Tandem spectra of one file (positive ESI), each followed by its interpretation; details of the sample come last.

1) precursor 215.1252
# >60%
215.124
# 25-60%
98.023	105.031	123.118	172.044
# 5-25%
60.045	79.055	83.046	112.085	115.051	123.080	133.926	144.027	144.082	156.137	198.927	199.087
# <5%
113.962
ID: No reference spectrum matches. No confident formula. Eluted at 10.4 min.

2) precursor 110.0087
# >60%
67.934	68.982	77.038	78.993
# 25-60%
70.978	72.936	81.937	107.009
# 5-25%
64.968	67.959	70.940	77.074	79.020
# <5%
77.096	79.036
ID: Likely inorganic or metal-containing ion. A better scan would help confirm this. Confidence 0.77. Eluted at 10.4 min.

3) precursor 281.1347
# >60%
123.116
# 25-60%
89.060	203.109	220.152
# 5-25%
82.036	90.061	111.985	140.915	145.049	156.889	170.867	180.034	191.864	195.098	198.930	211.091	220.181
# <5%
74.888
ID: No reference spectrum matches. No confident formula. By mass alone: 123.116 C9H15+, 89.060 C4H9O2+. Eluted at 10.5 min.

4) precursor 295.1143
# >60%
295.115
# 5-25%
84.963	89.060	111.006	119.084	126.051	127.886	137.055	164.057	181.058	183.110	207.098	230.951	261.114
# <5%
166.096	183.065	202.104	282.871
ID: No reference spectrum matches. No confident formula. By mass alone: 89.060 C4H9O2+. Eluted at 10.5 min.

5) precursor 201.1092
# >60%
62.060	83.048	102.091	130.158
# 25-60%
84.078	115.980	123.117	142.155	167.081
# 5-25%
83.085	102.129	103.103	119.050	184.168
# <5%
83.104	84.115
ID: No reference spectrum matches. No confident formula. By mass alone: 62.060 C2H8NO+. Eluted at 10.4 min.

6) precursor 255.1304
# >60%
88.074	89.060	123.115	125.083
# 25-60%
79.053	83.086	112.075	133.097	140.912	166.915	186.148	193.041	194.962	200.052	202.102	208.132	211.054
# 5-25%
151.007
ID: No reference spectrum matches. No confident formula. By mass alone: 89.060 C4H9O2+, 83.086 C6H11+. Eluted at 10.5 min.

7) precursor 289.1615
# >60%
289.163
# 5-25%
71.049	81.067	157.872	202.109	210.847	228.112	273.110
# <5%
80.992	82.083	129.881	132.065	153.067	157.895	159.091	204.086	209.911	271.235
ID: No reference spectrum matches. No confident formula. By mass alone: 71.049 C4H7O+. Eluted at 10.6 min.

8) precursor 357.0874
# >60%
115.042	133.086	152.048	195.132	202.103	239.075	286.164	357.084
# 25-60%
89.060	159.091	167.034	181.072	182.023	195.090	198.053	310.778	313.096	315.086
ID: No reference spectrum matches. No confident formula. Losses from the precursor: CO2 to 313.096. By mass alone: 159.091 C10H11N2+, 133.086 C6H13O3+, 89.060 C4H9O2+. Eluted at 10.6 min.

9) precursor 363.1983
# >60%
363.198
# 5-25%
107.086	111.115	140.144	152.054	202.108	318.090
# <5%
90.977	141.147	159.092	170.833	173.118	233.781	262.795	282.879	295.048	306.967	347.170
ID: Ion formula probably C15H32NaO8+. This ion alone may not settle the call. Eluted at 10.6 min.

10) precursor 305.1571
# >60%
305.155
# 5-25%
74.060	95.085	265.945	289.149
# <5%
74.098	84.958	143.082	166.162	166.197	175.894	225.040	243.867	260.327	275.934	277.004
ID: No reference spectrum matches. No confident formula. By mass alone: 95.085 C7H11+, 74.060 C3H8NO+. Eluted at 10.5 min.

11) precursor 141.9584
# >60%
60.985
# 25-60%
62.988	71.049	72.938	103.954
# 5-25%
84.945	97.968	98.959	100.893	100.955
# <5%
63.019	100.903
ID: Likely inorganic or metal-containing ion. Confidence 0.65. Eluted at 10.5 min.

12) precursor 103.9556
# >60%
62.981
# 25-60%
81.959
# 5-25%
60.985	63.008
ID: Likely inorganic or metal-containing ion. Confidence 0.80. Eluted at 10.6 min.

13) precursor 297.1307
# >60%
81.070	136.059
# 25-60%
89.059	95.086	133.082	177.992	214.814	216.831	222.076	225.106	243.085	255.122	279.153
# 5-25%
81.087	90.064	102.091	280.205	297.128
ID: Ion formula probably C13H22NaO6+. The call may need more than this one scan. Some main peaks are unassigned, so the spectrum may be mixed. Eluted at 10.4 min.

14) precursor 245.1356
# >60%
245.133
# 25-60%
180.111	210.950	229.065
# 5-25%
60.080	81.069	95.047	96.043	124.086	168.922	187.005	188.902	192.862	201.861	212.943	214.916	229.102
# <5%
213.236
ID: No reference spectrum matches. No confident formula. By mass alone: 124.086 C6H10N3+, 60.080 C3H10N+. Eluted at 10.4 min.

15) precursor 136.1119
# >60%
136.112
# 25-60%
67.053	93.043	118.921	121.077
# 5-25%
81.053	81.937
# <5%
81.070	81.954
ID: Ion formula probably C9H14N+. Eluted at 10.4 min.

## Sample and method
Species: Homo sapiens
Acquired on: 6540 Q-TOF LC/MS
This injection: material: MAIT cells (CD161+ TCR Va7.2+), intracellular extract; treatment: unstimulated control; time: 16 h
Project: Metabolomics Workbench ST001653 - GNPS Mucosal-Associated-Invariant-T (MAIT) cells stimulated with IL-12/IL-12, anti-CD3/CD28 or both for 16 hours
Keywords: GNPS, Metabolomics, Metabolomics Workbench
